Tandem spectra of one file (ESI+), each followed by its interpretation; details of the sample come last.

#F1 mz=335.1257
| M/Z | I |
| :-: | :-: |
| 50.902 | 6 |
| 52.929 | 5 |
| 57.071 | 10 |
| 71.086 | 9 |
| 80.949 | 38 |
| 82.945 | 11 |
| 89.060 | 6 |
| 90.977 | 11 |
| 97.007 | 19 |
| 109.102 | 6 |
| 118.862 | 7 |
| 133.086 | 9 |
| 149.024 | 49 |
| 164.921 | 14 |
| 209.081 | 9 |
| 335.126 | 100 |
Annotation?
The ion is C19H20NaO4+. This ion alone may not settle the call. The spectrum may be mixed. Retention 227 s. Collision energy 27.5.

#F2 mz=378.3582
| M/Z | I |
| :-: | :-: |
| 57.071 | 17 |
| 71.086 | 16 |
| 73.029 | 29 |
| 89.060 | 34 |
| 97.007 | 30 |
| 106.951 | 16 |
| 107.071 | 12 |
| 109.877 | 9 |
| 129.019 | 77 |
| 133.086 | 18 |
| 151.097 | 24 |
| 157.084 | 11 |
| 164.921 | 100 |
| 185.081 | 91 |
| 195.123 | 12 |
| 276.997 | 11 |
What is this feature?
Tentative composition C21H48NO4+. The spectrum may be mixed. Retention 230 s. Collision energy 27.5.

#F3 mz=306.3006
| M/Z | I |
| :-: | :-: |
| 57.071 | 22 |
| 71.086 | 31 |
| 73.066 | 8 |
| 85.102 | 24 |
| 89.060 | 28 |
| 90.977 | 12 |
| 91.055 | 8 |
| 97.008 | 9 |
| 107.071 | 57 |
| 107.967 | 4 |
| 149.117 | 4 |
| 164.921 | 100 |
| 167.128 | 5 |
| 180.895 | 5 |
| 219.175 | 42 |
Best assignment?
Ion C17H40NO3+, likely [M+NH4]+ of C17H36O3; structure open. Confidence 0.82. Retention 229 s. Collision energy 27.5.
Candidates for C17H36O3 [M+NH4]+, with the chance of each: 2-(2-tridecoxyethoxy)ethanol, CCCCCCCCCCCCCOCCOCCO: 0.22; 2-[2-(11-methyldodecoxy)ethoxy]ethanol, CC(C)CCCCCCCCCCOCCOCCO: 0.04; not listed: 0.74
Peak formulas, by exact mass: m/z 57.071 C4H9+; m/z 71.086 C5H11+; m/z 73.066 C4H9O+; m/z 85.102 C6H13+; m/z 107.071 C4H11O3+ (loss of C13H29N); m/z 149.117 C7H17O3+ (loss of C10H23N)

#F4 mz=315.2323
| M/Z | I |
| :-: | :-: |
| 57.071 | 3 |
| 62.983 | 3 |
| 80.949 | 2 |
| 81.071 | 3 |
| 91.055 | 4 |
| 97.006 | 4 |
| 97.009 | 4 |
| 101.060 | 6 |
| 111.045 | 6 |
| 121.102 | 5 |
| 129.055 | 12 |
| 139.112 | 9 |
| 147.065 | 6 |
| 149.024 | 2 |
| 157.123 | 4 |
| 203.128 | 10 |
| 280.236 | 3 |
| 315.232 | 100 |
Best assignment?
Tentative composition C21H31O2+. The call may need more than this one scan. The spectrum may be mixed. Retention 230 s. Collision energy 27.5.

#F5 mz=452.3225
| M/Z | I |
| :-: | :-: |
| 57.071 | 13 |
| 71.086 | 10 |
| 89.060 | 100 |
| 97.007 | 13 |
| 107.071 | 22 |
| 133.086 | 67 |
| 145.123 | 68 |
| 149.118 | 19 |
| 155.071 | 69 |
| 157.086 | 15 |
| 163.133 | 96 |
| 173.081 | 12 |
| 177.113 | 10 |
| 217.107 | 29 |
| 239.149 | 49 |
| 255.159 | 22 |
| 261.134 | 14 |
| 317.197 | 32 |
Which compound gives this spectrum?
Likely Bis[2-(2-butoxyethoxy)ethyl] hexandioate, CCCCOCCOCCOC(=O)CCCCC(=O)OCCOCCOCCCC (C22H42O8, [M+NH4]+). Confidence 0.71. Retention 229 s. Collision energy 27.5.
Candidates for C22H42O8 [M+NH4]+, with the chance of each: Bis[2-(2-butoxyethoxy)ethyl] hexandioate, CCCCOCCOCCOC(=O)CCCCC(=O)OCCOCCOCCCC: 0.71; not listed: 0.29
Peak formulas, by exact mass: m/z 57.071 C4H9+ (piece *CCCC); m/z 71.086 C5H11+; m/z 89.060 C4H9O2+; m/z 107.071 C4H11O3+; m/z 133.086 C6H13O3+; m/z 145.123 C8H17O2+ (piece *CCOCCOCCCC); m/z 149.118 C7H17O3+; m/z 155.071 C8H11O3+; m/z 157.086 C8H13O3+; m/z 163.133 C8H19O3+ (piece *OCCOCCOCCCC); m/z 173.081 C8H13O4+; m/z 177.113 C8H17O4+; m/z 217.107 C10H17O5+; m/z 239.149 C10H23O6+

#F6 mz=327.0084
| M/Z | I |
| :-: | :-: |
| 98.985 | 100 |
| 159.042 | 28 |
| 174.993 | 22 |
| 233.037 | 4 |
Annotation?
Tentative composition C9H19Cl3O4P+. Retention 232 s. Collision energy 27.5.

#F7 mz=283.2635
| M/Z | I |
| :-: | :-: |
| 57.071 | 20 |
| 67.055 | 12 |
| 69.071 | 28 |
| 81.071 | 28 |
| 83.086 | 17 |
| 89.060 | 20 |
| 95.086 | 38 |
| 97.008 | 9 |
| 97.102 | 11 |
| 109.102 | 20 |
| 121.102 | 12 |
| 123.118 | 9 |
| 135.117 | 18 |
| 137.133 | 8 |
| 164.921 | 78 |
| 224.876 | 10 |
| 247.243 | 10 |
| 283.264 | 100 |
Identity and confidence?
Ion C18H35O2+, likely [M+H]+ of C18H34O2; structure open. Confidence 0.90. Retention 230 s. Collision energy 27.5.
Peak formulas, by exact mass: m/z 57.071 C4H9+; m/z 67.055 C5H7+; m/z 69.071 C5H9+; m/z 81.071 C6H9+; m/z 83.086 C6H11+; m/z 95.086 C7H11+ (loss of C11H24O2); m/z 97.102 C7H13+ (loss of C11H22O2); m/z 109.102 C8H13+ (loss of C10H22O2); m/z 121.102 C9H13+ (loss of C9H22O2); m/z 123.118 C9H15+ (loss of C9H20O2); m/z 135.117 C10H15+ (loss of C8H20O2); m/z 137.133 C10H17+ (loss of C8H18O2); m/z 247.243 C18H31+ (loss of 2 H2O); m/z 283.264 C18H35O2+ (precursor)

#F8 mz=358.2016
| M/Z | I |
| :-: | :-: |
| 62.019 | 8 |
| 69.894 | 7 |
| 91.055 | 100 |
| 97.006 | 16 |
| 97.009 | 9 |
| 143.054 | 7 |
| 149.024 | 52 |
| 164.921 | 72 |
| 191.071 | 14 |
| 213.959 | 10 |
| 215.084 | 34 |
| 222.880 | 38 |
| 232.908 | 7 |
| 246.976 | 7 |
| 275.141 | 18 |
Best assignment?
Tentative composition C21H28NO4+. The call may need more than this one scan. Retention 231 s. Collision energy 27.5.

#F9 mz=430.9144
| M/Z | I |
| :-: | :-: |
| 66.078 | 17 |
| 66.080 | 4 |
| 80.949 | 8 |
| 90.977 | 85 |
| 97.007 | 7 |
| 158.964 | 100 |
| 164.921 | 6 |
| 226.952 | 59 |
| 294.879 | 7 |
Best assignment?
Probably not a sample metabolite as such: salt cluster ion, C6H6O12Na7+. Confidence 0.84. Retention 232 s. Collision energy 27.5.

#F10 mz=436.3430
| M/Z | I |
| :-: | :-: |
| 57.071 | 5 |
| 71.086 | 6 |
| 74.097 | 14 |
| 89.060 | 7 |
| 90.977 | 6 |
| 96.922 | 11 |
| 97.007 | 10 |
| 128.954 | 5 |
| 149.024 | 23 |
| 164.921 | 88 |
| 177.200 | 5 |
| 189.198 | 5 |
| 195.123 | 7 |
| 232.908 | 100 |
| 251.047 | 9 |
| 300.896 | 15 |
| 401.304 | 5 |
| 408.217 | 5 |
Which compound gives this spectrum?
Tentative composition C26H46NO4+. Some main peaks are unassigned, so the spectrum may be mixed. Retention 228 s. Collision energy 27.5.

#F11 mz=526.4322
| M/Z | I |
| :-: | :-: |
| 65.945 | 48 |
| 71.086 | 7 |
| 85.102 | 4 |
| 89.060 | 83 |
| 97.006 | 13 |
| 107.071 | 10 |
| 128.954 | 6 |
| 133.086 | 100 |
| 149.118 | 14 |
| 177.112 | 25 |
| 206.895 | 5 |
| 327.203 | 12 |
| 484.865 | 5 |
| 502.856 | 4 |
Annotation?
Ion C27H60NO8+, likely [M+NH4]+ of C27H56O8; structure open. Likely class: Organooxygen compounds. Confidence 0.89. Retention 232 s. Collision energy 27.5.
Candidates for C27H56O8 [M+NH4]+, with the chance of each: CCCCCCCCCCCCCOCCOCCOCCOCCOCCOCCOCCO: 0.27; CC(C)CCCCCCCCCCOCCOCCOCCOCCOCCOCCOCCO: 0.07; CCCCCCCCCCCC(C)OCCOCCOCCOCCOCCOCCOCCO (in silico): 0.04; not listed: 0.62
Peak formulas, by exact mass: m/z 71.086 C5H11+; m/z 85.102 C6H13+; m/z 107.071 C4H11O3+; m/z 149.118 C7H17O3+; m/z 327.203 C14H31O8+ (loss of C13H29N)

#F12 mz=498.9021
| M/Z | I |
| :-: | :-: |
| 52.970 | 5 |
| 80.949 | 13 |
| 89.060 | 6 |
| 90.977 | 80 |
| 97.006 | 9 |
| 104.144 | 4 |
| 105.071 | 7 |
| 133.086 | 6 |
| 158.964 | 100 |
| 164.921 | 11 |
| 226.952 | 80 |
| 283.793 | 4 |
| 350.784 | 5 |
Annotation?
Probably not a sample metabolite as such: salt cluster ion, C7H3O10F6Na6+. Confidence 0.96. Retention 227 s. Collision energy 27.5.

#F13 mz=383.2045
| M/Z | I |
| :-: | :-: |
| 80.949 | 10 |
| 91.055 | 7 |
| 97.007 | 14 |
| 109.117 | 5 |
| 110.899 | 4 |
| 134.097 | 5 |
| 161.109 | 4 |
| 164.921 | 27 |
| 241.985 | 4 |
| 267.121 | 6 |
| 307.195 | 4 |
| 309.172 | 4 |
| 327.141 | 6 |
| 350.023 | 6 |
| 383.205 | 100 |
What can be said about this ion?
Tentative composition C18H32NaO7+. Retention 231 s. Collision energy 27.5.

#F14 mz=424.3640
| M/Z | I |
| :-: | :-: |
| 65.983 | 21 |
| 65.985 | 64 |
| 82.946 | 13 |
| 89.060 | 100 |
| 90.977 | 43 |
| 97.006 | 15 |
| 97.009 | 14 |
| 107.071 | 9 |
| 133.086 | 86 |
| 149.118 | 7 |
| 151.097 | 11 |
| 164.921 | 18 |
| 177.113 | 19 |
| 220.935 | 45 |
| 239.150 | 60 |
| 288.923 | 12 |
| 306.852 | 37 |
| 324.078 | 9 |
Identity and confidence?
[M+NH4]+ of C22H46O6; probably Laureth-5, CCCCCCCCCCCCOCCOCCOCCOCCOCCO or a near isomer. Some main peaks are unassigned, so the spectrum may be mixed. Retention 230 s. Collision energy 27.5.

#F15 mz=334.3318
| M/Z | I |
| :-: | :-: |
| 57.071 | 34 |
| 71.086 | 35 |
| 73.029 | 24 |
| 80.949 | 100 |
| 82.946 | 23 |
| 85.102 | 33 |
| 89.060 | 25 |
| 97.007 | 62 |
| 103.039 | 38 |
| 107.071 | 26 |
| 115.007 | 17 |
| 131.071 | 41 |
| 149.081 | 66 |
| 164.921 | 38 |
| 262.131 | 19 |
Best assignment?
Tentative composition C19H44NO3+. This scan alone may not settle the call. Some main peaks are unassigned, so the spectrum may be mixed. Retention 229 s. Collision energy 27.5.

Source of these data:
Organism: Homo sapiens
MS platform: Thermo Q Exactive Orbitrap
Preparation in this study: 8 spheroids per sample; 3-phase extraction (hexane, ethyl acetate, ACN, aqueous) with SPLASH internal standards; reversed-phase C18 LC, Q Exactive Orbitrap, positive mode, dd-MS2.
Extract: hexane phase
Material: Adipocyte spheroids
Method: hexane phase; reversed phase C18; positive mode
Time: day 0
Strain: TERT-hWA
Treatment: adipogenic differentiation cocktail
Study: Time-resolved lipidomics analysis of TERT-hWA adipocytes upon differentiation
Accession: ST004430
